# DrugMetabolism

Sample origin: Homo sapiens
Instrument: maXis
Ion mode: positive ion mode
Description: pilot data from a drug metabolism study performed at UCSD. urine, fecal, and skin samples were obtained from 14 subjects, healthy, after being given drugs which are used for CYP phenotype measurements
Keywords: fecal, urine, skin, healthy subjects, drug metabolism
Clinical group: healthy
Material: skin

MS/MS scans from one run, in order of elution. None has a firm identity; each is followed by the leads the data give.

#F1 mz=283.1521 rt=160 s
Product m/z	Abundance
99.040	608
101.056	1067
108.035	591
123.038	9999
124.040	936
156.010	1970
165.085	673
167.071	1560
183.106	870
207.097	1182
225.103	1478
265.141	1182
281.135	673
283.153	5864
Best ion formula, uncertain: C15H23O5+. A better scan would help confirm this. Some main peaks are unassigned, so the spectrum may be mixed.

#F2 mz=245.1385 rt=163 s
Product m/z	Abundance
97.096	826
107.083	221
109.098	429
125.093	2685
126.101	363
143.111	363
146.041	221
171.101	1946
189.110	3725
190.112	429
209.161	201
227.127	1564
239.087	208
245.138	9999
Best ion formula, uncertain: C12H21O5+. A better scan would help confirm this. Estimated probability 0.88.
Assigned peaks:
- 171.101: C9H15O3+ loss of C3H6O2
- 189.110: C9H17O4+ loss of C3H4O
- 227.127: C12H19O4+ loss of H2O
- 245.138: precursor

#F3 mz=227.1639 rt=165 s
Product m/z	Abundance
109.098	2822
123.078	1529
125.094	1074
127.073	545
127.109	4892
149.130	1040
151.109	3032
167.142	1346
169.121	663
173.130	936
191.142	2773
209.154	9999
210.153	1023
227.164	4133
C13H23O3+; most likely C13H22O3 as [M+H]+. No structure assigned. A better scan would help confirm this. Estimated probability 0.90.
Assigned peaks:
- 123.078: C8H11O+ loss of C5H12O2
- 125.094: C8H13O+ loss of C5H10O2
- 167.142: C11H19O+ loss of C2H4O2
- 169.121: C10H17O2+ loss of C3H6O
- 173.130: C13H17+ loss of 3 H2O
- 191.142: C13H19O+ loss of 2 H2O
- 209.154: C13H21O2+ loss of H2O
- 227.164: precursor

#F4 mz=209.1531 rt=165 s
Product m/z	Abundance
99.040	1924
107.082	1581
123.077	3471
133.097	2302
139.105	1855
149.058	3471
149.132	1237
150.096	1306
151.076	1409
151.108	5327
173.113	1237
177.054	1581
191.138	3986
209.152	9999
Best ion formula, uncertain: C13H21O2+. Some main peaks are unassigned, so the spectrum may be mixed.

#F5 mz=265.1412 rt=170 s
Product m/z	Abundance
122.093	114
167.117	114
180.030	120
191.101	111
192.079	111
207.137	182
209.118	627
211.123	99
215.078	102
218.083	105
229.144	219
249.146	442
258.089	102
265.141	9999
Best ion formula, uncertain: C15H21O4+. A better scan would help confirm this.

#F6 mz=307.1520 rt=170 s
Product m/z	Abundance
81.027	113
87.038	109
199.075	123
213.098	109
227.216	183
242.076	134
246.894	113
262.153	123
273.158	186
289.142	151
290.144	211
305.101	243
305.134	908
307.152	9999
Best ion formula, uncertain: C15H24NaO5+. A better scan would help confirm this.

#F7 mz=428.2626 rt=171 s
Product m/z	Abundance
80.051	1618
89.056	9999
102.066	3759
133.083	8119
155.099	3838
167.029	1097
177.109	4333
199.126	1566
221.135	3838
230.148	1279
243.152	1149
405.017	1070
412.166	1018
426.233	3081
Best ion formula, uncertain: C22H38NO7+. This spectrum alone may not be enough to confirm it. Some main peaks are unassigned, so the spectrum may be mixed.

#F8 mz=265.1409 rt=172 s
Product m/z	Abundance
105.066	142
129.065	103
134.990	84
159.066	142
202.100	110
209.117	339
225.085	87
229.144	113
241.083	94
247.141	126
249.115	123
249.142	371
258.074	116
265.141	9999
Ion formula C15H21O4+; adduct and structure open. A better scan would help confirm this.

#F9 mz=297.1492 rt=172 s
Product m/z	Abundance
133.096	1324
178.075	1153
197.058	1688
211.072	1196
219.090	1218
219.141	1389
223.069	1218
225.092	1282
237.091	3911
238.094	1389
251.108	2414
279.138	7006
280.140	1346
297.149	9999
Best ion formula, uncertain: C19H21O3+. Estimated probability 0.83.
Assigned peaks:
- 197.058: C13H9O2+ loss of C6H12O
- 211.072: C14H11O2+ loss of C5H10O
- 225.092: C15H13O2+ loss of C4H8O
- 237.091: C16H13O2+ loss of C3H8O
- 251.108: C17H15O2+ loss of C2H6O
- 279.138: C19H19O2+ loss of H2O
- 297.149: precursor

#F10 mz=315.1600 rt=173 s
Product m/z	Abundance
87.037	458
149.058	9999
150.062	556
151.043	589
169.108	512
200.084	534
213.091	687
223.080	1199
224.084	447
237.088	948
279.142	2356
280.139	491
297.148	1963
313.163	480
C19H23O4+; most likely C19H22O4 as [M+H]+. No structure assigned. Estimated probability 0.78.
Assigned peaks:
- 149.058: C9H9O2+ loss of C10H14O2
- 213.091: C14H13O2+ loss of C5H10O2
- 237.088: C16H13O2+ loss of C3H10O2
- 297.148: C19H21O3+ loss of H2O

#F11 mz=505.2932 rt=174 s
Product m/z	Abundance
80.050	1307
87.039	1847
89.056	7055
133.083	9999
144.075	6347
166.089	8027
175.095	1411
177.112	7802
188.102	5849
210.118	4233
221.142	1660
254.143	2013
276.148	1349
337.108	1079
By mass alone: 80.050 C5H6N+.

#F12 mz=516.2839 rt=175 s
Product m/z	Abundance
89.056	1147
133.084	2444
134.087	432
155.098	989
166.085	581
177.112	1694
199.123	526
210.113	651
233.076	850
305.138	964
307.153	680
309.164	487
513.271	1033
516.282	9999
Not annotated.

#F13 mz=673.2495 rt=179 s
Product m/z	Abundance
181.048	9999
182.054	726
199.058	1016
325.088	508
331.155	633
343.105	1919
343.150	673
C34H41O14+; most likely C34H40O14 as [M+H]+. No structure assigned. Class: Tannins. Estimated probability 0.83.
Assigned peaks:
- 181.048: C9H9O4+
- 199.058: C9H11O5+

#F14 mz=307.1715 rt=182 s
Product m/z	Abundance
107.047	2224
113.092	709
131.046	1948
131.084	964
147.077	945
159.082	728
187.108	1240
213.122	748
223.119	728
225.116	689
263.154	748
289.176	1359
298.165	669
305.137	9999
Best ion formula, uncertain: C21H23O2+. A better scan would help confirm this. Some main peaks are unassigned, so the spectrum may be mixed.

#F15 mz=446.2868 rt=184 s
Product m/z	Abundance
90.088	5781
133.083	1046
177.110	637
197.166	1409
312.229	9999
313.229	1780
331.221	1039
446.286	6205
Best ion formula, uncertain: C26H40NO5+. A better scan would help confirm this.

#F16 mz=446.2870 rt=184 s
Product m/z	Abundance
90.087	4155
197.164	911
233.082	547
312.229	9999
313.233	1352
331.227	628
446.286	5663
Best ion formula, uncertain: C26H40NO5+. A better scan would help confirm this. Estimated probability 0.82.
Ranked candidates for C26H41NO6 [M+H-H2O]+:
- 37% 7-oxo-glycodeoxycholate, CC(CCC(=O)NCC(=O)O)C1CCC2C3C(=O)CC4CC(O)CCC4(C)C3CC(O)C12C
- 63% other
Assigned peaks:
- 233.082: C13H13O4+
- 312.229: C21H30NO+ loss of C5H10O4
- 331.227: C21H31O3+ loss of C5H9NO2
- 446.286: precursor

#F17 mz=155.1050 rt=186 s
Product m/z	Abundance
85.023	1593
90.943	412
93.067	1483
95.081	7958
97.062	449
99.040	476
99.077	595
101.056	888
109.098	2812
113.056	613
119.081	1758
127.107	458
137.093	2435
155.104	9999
Best ion formula, uncertain: C9H15O2+. A better scan would help confirm this.

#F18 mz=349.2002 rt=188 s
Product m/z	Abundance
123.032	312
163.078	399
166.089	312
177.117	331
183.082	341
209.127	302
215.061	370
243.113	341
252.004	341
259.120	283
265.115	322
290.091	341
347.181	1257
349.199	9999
Ion formula C20H29O5+; adduct and structure open. A better scan would help confirm this.

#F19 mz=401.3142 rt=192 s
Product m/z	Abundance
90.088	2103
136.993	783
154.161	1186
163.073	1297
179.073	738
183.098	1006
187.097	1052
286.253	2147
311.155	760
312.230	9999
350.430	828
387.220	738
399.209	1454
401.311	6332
Candidate ion formulas, none certain: C25H41N2O2+ 0.09.

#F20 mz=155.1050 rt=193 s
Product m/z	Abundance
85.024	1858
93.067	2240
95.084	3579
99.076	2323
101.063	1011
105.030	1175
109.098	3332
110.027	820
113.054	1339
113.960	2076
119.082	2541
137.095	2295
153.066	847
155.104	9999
Ion formula C9H15O2+; adduct and structure open. A better scan would help confirm this.

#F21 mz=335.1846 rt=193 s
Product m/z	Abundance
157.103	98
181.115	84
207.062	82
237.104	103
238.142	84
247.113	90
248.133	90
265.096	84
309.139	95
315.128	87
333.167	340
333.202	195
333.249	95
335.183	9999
Best ion formula, uncertain: C17H28NaO5+. Another ion of the same compound would help confirm this.

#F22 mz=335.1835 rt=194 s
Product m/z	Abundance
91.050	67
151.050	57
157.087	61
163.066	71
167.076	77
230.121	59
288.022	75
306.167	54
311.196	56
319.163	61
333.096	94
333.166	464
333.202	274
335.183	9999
Best ion formula, uncertain: C17H28NaO5+. Another ion of the same compound would help confirm this.

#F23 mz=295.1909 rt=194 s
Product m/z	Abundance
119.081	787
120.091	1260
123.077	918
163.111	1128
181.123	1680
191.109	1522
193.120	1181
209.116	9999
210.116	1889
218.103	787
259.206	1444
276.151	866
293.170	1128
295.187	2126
Best ion formula, uncertain: C17H27O4+. Estimated probability 0.66.
Assigned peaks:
- 163.111: C11H15O+ loss of C6H12O3
- 181.123: C11H17O2+ loss of C6H10O2
- 193.120: C12H17O2+ loss of C5H10O2
- 209.116: C12H17O3+ loss of C5H10O
- 295.187: precursor

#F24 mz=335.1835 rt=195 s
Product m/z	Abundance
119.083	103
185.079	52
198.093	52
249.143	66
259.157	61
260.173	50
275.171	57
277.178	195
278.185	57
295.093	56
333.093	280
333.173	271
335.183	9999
Ion formula C17H28NaO5+; adduct and structure open. Another ion of the same compound would help confirm this.

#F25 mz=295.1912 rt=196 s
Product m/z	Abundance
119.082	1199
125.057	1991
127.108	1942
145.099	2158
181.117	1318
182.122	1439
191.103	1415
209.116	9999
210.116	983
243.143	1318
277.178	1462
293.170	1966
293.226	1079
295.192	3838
Best ion formula, uncertain: C17H27O4+. A better scan would help confirm this.

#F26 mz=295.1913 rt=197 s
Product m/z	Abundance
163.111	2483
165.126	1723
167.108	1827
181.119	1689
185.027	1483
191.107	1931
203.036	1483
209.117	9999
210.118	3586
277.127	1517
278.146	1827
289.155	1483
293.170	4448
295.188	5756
Ion formula C17H27O4+; adduct and structure open. A better scan would help confirm this.

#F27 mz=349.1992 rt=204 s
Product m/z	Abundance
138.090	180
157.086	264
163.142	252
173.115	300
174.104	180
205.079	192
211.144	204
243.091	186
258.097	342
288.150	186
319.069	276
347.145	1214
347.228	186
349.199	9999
Best ion formula, uncertain: C18H30NaO5+. Another ion of the same compound would help confirm this.

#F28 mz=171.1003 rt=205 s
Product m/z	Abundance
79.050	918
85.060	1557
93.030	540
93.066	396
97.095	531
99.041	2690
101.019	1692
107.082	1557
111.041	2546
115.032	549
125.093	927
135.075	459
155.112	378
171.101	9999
Ion formula C9H15O3+; adduct and structure open. A better scan would help confirm this. Some main peaks are unassigned, so the spectrum may be mixed.

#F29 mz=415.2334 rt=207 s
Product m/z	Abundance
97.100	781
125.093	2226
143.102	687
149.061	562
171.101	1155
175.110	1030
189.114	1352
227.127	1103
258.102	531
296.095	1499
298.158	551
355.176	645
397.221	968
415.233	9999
Ion formula C21H35O8+; adduct and structure open. Another ion of the same compound would help confirm this.
